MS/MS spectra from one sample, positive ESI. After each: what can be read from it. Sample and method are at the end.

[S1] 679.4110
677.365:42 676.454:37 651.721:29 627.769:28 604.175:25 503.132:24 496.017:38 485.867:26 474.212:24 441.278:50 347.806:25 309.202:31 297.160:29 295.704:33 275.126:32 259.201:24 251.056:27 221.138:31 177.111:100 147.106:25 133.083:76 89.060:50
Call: Likely HO-PEG15-OH, OCCOCCOCCOCCOCCOCCOCCOCCOCCOCCOCCOCCOCCOCCOCCO (C30H62O16, [M+H]+). Some main peaks are unassigned, so the spectrum may be mixed. Elutes at 222 s.

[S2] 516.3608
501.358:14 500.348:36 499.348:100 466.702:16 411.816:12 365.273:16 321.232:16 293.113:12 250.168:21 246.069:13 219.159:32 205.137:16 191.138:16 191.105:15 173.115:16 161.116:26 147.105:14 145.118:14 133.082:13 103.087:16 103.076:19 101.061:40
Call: By mass alone: 103.087 C4H11N2O+, 101.061 C5H9O2+. Elutes at 232 s.

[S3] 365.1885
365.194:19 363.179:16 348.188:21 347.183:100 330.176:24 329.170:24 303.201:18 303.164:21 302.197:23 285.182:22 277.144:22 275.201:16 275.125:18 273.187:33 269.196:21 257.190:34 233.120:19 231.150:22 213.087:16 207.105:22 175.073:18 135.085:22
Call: Precursor loses 2 H2O to 329.170. Elutes at 245 s.

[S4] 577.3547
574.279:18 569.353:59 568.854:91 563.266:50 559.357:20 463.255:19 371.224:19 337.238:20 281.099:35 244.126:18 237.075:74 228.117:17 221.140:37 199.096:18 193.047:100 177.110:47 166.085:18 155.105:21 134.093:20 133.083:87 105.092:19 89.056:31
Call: Best ion formula, uncertain: C24H53N2O13+. This ion alone may not settle the call. Elutes at 213 s.
Peak formulas, by exact mass: m/z 105.092 C5H13O2+; m/z 155.105 C9H15O2+; m/z 166.085 C9H12NO2+; m/z 199.096 C10H15O4+; m/z 221.140 C10H21O5+; m/z 237.075 C12H13O5+; m/z 371.224 C16H35O9+

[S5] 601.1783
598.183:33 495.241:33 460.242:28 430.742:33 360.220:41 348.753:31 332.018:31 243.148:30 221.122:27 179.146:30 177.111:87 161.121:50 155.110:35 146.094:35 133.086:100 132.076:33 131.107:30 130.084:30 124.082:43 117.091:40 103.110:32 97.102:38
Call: By mass alone: 103.110 C6H15O+, 97.102 C7H13+. Elutes at 262 s.

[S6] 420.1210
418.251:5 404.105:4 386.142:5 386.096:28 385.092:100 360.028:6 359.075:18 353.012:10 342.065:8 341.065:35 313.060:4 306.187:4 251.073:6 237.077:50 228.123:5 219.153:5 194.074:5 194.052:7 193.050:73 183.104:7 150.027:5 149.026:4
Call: Unknown. Elutes at 250 s.

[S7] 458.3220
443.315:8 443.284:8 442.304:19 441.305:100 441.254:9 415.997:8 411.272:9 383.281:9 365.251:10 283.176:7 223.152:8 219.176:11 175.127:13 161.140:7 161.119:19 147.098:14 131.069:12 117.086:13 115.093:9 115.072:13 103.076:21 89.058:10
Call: By mass alone: 161.140 C6H17N4O+, 89.058 C4H9O2+. Elutes at 214 s.

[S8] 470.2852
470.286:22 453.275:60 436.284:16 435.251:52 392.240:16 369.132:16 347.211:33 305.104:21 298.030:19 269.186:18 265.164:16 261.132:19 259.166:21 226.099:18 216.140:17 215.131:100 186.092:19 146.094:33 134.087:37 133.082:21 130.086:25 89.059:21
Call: Precursor loses H2O + NH3 to 435.251, C6H6 to 392.240. By mass alone: 89.059 C4H9O2+. Elutes at 224 s.

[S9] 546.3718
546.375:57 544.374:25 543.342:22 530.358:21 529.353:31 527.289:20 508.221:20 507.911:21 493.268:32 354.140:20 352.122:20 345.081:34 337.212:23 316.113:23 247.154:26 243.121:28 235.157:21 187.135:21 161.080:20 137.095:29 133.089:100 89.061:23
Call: By mass alone: 89.061 C4H9O2+. Elutes at 224 s.

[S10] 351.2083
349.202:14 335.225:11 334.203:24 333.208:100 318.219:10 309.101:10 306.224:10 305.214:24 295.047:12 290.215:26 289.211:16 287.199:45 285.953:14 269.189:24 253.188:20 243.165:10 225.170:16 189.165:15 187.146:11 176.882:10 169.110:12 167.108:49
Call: Best ion formula, uncertain: C20H29O5+. The selected precursor is its M+2 isotope peak. Elutes at 280 s.

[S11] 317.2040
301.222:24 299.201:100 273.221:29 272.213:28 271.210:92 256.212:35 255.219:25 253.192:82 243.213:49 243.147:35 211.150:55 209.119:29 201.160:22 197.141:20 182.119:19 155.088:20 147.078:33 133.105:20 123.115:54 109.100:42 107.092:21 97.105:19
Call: Best ion formula, uncertain: C15H29N2O5+. This spectrum alone may not be enough to confirm it. Elutes at 269 s.

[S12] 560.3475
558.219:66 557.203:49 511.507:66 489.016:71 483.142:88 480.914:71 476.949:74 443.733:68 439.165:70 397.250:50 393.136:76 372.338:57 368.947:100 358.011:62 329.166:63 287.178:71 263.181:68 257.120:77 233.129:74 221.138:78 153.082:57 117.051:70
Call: Composition C34H46N3O4+; not identified further. This ion alone may not settle the call. Some main peaks are unassigned, so the spectrum may be mixed. Elutes at 225 s.

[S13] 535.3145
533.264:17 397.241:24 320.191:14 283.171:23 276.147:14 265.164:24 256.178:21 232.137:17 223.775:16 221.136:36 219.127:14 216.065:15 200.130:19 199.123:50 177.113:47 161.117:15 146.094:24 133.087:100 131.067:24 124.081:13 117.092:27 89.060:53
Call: Best ion formula, uncertain: C26H47O11+. Elutes at 230 s.
Peak formulas, by exact mass: m/z 89.060 C4H9O2+; m/z 117.092 C6H13O2+; m/z 133.087 C6H13O3+; m/z 161.117 C8H17O3+; m/z 177.113 C8H17O4+; m/z 221.136 C10H21O5+; m/z 265.164 C12H25O6+; m/z 283.171 C19H23O2+; m/z 397.241 C18H37O9+

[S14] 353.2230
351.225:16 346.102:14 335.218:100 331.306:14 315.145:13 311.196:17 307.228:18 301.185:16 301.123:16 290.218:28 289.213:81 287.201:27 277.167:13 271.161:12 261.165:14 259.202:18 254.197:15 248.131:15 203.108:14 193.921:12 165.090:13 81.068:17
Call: Best ion formula, uncertain: C22H29N2O2+. Some main peaks are unassigned, so the spectrum may be mixed. Elutes at 268 s.

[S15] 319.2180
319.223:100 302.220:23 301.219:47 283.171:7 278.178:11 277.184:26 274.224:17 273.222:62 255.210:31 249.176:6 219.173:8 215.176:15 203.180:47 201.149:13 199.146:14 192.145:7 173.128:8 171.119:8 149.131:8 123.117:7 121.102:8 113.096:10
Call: Best ion formula, uncertain: C20H29O3+. The selected precursor is its M+2 isotope peak. Elutes at 256 s.

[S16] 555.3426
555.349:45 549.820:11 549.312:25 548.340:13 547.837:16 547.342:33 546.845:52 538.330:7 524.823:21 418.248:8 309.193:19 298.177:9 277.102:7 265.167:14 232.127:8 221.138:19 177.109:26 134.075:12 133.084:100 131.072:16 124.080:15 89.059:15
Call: Best ion formula, uncertain: C26H51O12+. A better scan would help confirm this. Some main peaks are unassigned, so the spectrum may be mixed. Elutes at 210 s.

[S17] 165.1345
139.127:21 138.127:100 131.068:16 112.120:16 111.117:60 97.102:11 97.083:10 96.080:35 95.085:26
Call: By mass alone: 111.117 C8H15+. Elutes at 259 s.

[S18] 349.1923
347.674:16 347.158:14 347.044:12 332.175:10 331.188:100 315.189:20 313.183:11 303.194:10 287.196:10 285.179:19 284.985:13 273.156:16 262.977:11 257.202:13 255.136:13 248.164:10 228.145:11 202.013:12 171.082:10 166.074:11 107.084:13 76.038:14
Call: Precursor loses CH2O2 + H2O to 285.179. By mass alone: 76.038 C2H6NO2+. Elutes at 238 s.

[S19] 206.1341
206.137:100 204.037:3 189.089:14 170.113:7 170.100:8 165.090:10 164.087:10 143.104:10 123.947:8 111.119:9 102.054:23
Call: Precursor loses 2 H2O to 170.113, C3H6 to 164.087. Elutes at 268 s.

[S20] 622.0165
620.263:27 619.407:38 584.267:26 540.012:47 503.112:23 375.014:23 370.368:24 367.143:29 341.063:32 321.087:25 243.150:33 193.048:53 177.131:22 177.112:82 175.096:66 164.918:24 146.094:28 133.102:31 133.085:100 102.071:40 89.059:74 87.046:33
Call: By mass alone: 89.059 C4H9O2+, 87.046 C4H7O2+. Elutes at 263 s.

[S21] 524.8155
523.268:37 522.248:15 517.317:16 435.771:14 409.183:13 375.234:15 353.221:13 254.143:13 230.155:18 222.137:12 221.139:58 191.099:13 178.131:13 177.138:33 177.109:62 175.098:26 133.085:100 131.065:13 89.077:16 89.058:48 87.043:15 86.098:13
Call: By mass alone: 89.058 C4H9O2+, 87.043 C4H7O2+, 86.098 C5H12N+. Elutes at 209 s.

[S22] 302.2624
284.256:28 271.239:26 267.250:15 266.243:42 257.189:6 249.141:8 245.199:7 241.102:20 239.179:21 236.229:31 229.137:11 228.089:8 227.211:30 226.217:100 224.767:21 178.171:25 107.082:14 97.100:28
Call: Precursor loses 2 H2O to 266.243. By mass alone: 97.100 C7H13+. Elutes at 275 s.

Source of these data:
Source: Homo sapiens
Instrument: maXis
Preparation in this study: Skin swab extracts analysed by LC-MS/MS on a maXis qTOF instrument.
Sample metadata: material: skin swab extract
Study: skin swabs
